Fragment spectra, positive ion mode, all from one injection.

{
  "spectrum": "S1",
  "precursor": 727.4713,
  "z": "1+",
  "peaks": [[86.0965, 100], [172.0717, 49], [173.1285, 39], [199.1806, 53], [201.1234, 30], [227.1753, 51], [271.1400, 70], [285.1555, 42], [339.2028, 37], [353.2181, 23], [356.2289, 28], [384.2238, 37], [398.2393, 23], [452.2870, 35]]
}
Best ion formula, uncertain: C34H63N8O9+. Another ion of the same compound would help confirm this. (p = 0.75). RT = 3.8 min.
Peaks: 339.2028 C16H27N4O4+; 285.1555 C12H21N4O4+; 271.1400 C11H19N4O4+; 227.1753 C12H23N2O2+; 201.1234 C9H17N2O3+; 199.1806 C11H23N2O+; 173.1285 C8H17N2O2+; 172.0717 C6H10N3O3+; 86.0965 C5H12N+

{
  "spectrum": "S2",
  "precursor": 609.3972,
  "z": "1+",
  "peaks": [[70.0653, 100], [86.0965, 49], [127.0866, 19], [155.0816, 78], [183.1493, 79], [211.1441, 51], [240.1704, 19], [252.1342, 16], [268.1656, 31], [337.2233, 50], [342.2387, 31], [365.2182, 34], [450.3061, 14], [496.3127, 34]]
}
Likely formula C30H52N6O7 ([M+H]+, ion C30H53N6O7+). (p = 0.74). RT = 3.8 min.
Peaks: 496.3127 C24H42N5O6+; 450.3061 C23H40N5O4+; 365.2182 C18H29N4O4+; 342.2387 C17H32N3O4+; 268.1656 C13H22N3O3+; 252.1342 C12H18N3O3+; 240.1704 C12H22N3O2+; 211.1441 C11H19N2O2+; 183.1493 C10H19N2O+; 155.0816 C7H11N2O2+; 127.0866 C6H11N2O+; 86.0965 C5H12N+; 70.0653 C4H8N+

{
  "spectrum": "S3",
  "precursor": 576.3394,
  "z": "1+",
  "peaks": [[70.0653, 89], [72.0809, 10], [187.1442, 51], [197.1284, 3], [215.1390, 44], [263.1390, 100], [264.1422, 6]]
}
Best ion formula, uncertain: C29H46N5O7+. A better scan would help confirm this. (p = 0.79). RT = 3.8 min.
Peaks: 263.1390 C14H19N2O3+; 215.1390 C10H19N2O3+; 187.1442 C9H19N2O2+; 72.0809 C4H10N+; 70.0653 C4H8N+

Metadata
Organism listed for the study: Mammalia
MS platform: Q Exactive
Study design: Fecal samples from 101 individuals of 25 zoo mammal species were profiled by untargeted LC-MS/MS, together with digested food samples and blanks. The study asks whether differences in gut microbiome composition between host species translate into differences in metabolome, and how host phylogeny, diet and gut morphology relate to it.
Sample: method: LC-MS/MS, Q Exactive, DDA; extract: 50% methanol; material: in vitro digested food
Study: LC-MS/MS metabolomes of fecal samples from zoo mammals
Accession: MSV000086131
